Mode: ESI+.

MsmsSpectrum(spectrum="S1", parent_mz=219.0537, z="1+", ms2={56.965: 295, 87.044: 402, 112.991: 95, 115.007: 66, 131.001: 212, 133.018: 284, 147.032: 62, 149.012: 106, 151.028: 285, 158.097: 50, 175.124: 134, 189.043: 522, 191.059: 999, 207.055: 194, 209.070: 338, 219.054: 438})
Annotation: Reads as calcium adduct ion (CaC7H15O5+). Estimated probability 0.96. Eluted at 40 s.

MsmsSpectrum(spectrum="S2", parent_mz=302.1960, z="1+", ms2={81.070: (79, "C6H9+"), 85.028: (112, "C4H5O2+"), 99.865: 44, 102.091: (999, "C5H12NO+"), 123.044: (118, "C7H7O2+"), 123.117: (268, "C9H15+"), 137.059: (62, "C8H9O2+"), 151.039: (131, "C8H7O3+"), 261.070: 65, 302.197: (733, "precursor")})
Annotation: Tentatively CC1(C)CC(OC(=O)CCC(=O)O)CC(C)(C)N1CCO (C15H27NO5, [M+H]+). Estimated probability 0.69. Eluted at 40 s.
Ranked candidates for C15H27NO5 [M+H]+: CC1(C)CC(OC(=O)CCC(=O)O)CC(C)(C)N1CCO: 69%; not listed: 31%

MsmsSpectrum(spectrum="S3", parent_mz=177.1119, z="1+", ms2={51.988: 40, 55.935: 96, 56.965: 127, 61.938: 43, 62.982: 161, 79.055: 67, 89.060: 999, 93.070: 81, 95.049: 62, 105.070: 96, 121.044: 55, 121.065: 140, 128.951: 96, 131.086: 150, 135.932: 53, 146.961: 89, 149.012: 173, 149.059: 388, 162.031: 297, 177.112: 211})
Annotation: The ion is C8H17O4+. Eluted at 41 s.

MsmsSpectrum(spectrum="S4", parent_mz=216.1017, z="1+", ms2={96.044: (230, "C5H6NO+"), 121.065: (999, "C8H9O+ (loss of C5H5NO)"), 157.026: 351, 216.102: (364, "precursor")})
Annotation: Ion C13H14NO2+, likely [M+H]+ of C13H13NO2; structure open. Estimated probability 0.81. Eluted at 42 s.

MsmsSpectrum(spectrum="S5", parent_mz=155.1065, z="1+", ms2={56.965: 123, 65.039: (138, "C5H5+ (loss of C4H10O2)"), 71.049: (206, "C4H7O+ (loss of C5H8O)"), 72.937: 276, 81.070: (228, "C6H9+ (loss of C3H6O2)"), 85.065: (195, "C5H9O+ (loss of C4H6O)"), 93.070: (171, "C7H9+ (loss of C2H6O2)"), 95.049: (553, "C6H7O+ (loss of C3H8O)"), 95.086: (419, "C7H11+ (loss of C2H4O2)"), 97.065: (873, "C6H9O+ (loss of C3H6O)"), 99.044: (555, "C5H7O2+ (loss of C4H8)"), 109.065: (360, "C7H9O+ (loss of C2H6O)"), 109.101: (204, "C8H13+ (loss of CH2O2)"), 111.044: (733, "C6H7O2+ (loss of C3H8)"), 111.081: (183, "C7H11O+ (loss of C2H4O)"), 113.964: 674, 127.076: (138, "C7H11O2+ (loss of C2H4)"), 131.974: 316, 137.023: 193, 137.096: (212, "C9H13O+ (loss of H2O)"), 140.047: 128, 155.107: (999, "precursor")})
Annotation: Ion C9H15O2+, likely [M+H]+ of C9H14O2; structure open. Estimated probability 0.85. Eluted at 44 s.

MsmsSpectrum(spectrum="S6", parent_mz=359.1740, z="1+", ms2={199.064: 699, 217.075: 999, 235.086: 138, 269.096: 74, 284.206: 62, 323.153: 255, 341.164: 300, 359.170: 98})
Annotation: Ranked ion formulas (unconfirmed): C14H33O6P2+, score 0.31. Losses from the precursor: H2O to 341.164, 2 H2O to 323.153. Eluted at 46 s.

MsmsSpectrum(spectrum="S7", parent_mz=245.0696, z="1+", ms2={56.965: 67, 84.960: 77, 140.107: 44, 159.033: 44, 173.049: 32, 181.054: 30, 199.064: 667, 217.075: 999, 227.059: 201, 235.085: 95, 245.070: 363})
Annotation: Reads as metal adduct ion. Estimated probability 0.85. Eluted at 48 s.

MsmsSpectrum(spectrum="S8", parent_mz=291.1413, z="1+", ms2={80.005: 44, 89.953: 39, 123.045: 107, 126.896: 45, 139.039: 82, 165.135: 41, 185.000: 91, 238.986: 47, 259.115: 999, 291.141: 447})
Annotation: Ranked ion formulas (unconfirmed): C17H23O2S+, score 0.30. Losses from the precursor: CH4O to 259.115. By mass alone: 123.045 C7H7O2+. Eluted at 50 s.

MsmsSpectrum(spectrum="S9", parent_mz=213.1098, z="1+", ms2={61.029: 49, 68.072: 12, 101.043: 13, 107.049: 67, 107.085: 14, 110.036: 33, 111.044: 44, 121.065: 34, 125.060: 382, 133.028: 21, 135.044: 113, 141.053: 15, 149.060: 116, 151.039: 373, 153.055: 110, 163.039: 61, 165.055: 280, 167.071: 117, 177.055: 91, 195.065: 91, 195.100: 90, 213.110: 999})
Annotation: Tentative composition C9H18NaO4+. This spectrum alone may not be enough to confirm it. Eluted at 52 s.

MsmsSpectrum(spectrum="S10", parent_mz=209.0787, z="1+", ms2={71.049: (39, "C4H7O+"), 93.070: (24, "C7H9+"), 96.044: 69, 99.044: (31, "C5H7O2+"), 109.065: (25, "C7H9O+"), 121.065: (28, "C8H9O+ (loss of CH5NaO3)"), 123.044: (96, "C7H7O2+ (loss of C2H7NaO2)"), 123.080: (38, "C8H11O+ (loss of CH3NaO3)"), 135.080: (25, "C9H11O+ (loss of H3NaO3)"), 145.101: 24, 147.044: 28, 149.060: (496, "C9H9O2+ (loss of H5NaO2)"), 149.096: 44, 150.092: 97, 151.075: (35, "C9H11O2+ (loss of H3NaO2)"), 151.112: 73, 163.075: 150, 167.118: 57, 191.070: 77, 191.107: 23, 203.938: 51, 209.079: (999, "precursor")})
Annotation: Tentative composition C9H14NaO4+. This scan alone may not settle the call. Estimated probability 0.74. Eluted at 53 s.

MsmsSpectrum(spectrum="S11", parent_mz=284.2067, z="1+", ms2={79.923: 35, 89.060: (637, "C4H9O2+"), 107.070: 33, 133.086: (628, "C6H13O3+"), 134.857: 33, 151.096: (49, "C6H15O4+"), 177.112: 75, 195.123: (55, "C8H19O5+ (loss of C4H11NO)"), 197.050: 43, 207.890: 38, 215.059: 100, 225.075: 65, 233.070: 50, 239.149: (999, "C10H23O6+ (loss of C2H7N)"), 243.053: 47})
Annotation: Tentatively 3,6,9,12,15-Pentaoxaheptadecan-1-ol, CCOCCOCCOCCOCCOCCO (C12H26O6, [M+NH4]+). Class: Organooxygen compounds. Estimated probability 0.53. Eluted at 54 s.
Ranked candidates for C12H26O6 [M+NH4]+: 3,6,9,12,15-Pentaoxaheptadecan-1-ol, CCOCCOCCOCCOCCOCCO: 53%; not listed: 47%

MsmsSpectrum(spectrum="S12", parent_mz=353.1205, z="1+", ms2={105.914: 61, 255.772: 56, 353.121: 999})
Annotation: Tentative composition C13H25N2O5S2+. This scan alone may not settle the call. Eluted at 54 s.

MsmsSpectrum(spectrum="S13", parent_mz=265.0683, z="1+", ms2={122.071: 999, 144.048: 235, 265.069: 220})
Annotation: The ion is C11H14NaO6+. Another ion of the same compound would help confirm this. Eluted at 55 s.

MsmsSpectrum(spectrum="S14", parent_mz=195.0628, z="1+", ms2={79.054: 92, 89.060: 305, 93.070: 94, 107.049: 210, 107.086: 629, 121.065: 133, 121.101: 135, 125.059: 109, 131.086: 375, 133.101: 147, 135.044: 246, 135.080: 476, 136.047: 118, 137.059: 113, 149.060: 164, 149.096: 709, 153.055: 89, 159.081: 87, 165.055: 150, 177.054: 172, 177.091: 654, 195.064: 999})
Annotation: Tentative composition C8H12NaO4+. Eluted at 55 s.

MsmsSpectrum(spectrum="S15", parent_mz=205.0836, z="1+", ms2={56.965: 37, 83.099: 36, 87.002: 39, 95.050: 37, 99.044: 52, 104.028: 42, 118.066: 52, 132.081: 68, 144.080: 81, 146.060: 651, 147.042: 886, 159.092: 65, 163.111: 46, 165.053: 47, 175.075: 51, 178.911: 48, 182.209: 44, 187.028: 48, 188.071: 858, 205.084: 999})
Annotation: Tentative composition C10H14NaO3+. This scan alone may not settle the call. Eluted at 56 s.

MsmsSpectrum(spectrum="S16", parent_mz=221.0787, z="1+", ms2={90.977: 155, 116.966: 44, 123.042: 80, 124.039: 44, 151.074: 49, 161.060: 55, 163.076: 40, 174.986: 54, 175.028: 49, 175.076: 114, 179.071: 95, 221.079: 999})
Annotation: Tentative composition C10H14NaO4+. This scan alone may not settle the call. Eluted at 59 s.

MsmsSpectrum(spectrum="S17", parent_mz=181.0837, z="1+", ms2={79.055: (14, "C6H7+"), 83.049: (23, "C5H7O+ (loss of C3H7NaO2)"), 91.054: (28, "C7H7+ (loss of CH7NaO3)"), 93.070: (102, "C7H9+ (loss of CH5NaO3)"), 95.049: (71, "C6H7O+ (loss of C2H7NaO2)"), 97.065: (15, "C6H9O+ (loss of C2H5NaO2)"), 99.044: (77, "C5H7O2+ (loss of C3H7NaO)"), 107.086: (49, "C8H11+ (loss of H3NaO3)"), 109.065: (15, "C7H9O+ (loss of CH5NaO2)"), 111.044: (14, "C6H7O2+ (loss of C2H7NaO)"), 111.081: (22, "C7H11O+ (loss of CH3NaO2)"), 117.070: 13, 121.065: (105, "C8H9O+ (loss of H5NaO2)"), 123.044: 40, 124.050: 15, 135.081: 155, 139.075: (46, "C8H11O2+ (loss of H3NaO)"), 149.060: 19, 153.091: 34, 163.075: 107, 166.063: 26, 181.085: (999, "precursor")})
Annotation: Tentative composition C8H14NaO3+. This spectrum alone may not be enough to confirm it. Estimated probability 0.72. Eluted at 60 s.

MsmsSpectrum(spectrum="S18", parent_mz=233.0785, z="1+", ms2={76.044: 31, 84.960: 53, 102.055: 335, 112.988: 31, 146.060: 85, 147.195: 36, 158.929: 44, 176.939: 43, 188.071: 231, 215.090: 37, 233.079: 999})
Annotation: Reads as inorganic or metal-containing ion. This scan alone may not settle the call. Estimated probability 0.78. Eluted at 65 s.

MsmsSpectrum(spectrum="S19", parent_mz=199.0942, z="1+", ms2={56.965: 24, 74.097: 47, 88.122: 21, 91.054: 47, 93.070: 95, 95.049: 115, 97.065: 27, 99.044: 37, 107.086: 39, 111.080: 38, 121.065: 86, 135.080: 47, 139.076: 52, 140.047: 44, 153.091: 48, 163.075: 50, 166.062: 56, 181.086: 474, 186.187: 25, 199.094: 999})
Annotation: Tentative composition C8H16NaO4+. Another ion of the same compound would help confirm this. Eluted at 69 s.

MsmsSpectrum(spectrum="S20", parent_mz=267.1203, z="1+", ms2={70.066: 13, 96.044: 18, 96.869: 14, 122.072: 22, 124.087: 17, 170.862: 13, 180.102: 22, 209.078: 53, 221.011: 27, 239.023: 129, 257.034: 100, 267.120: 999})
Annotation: Tentative composition C12H20NaO5+. Another ion of the same compound would help confirm this. Eluted at 74 s.

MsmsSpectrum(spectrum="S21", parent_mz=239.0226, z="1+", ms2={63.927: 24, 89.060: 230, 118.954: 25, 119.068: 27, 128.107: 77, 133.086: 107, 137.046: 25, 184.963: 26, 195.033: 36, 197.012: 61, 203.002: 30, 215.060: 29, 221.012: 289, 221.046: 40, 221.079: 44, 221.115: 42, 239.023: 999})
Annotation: Losses from the precursor: H2O to 221.012, 2 H2O to 203.002, C2H2O to 197.012, CO2 to 195.033. By mass alone: 137.046 C5H5N4O+, 89.060 C4H9O2+. Eluted at 74 s.

MsmsSpectrum(spectrum="S22", parent_mz=155.1066, z="1+", ms2={67.055: (125, "C5H7+ (loss of C4H8O2)"), 71.050: (277, "C4H7O+ (loss of C5H8O)"), 72.937: 192, 81.070: (128, "C6H9+ (loss of C3H6O2)"), 85.065: (172, "C5H9O+ (loss of C4H6O)"), 90.948: 120, 93.070: (186, "C7H9+ (loss of C2H6O2)"), 95.049: (302, "C6H7O+ (loss of C3H8O)"), 95.086: (374, "C7H11+ (loss of C2H4O2)"), 97.065: (808, "C6H9O+ (loss of C3H6O)"), 99.044: (999, "C5H7O2+ (loss of C4H8)"), 109.065: (282, "C7H9O+ (loss of C2H6O)"), 109.101: (187, "C8H13+ (loss of CH2O2)"), 111.080: (96, "C7H11O+ (loss of C2H4O)"), 113.964: 477, 123.044: 88, 127.039: 622, 127.076: (74, "C7H11O2+ (loss of C2H4)"), 131.974: 268, 137.096: (242, "C9H13O+ (loss of H2O)"), 140.047: 94, 155.107: (860, "precursor")})
Annotation: Ion C9H15O2+, likely [M+H]+ of C9H14O2; structure open. Estimated probability 0.86. Eluted at 75 s.

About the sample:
Species: Homo sapiens
Acquired on: Q Exactive
Material: feces swab
Time: day 9
Treatment: bacteriophage therapy with antibiotics
Clinical group: Staphylococcus aureus device infection
Method: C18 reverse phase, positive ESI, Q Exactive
Extract: ethanol-water (9:1)
Dataset: Bacteriophage
Keywords: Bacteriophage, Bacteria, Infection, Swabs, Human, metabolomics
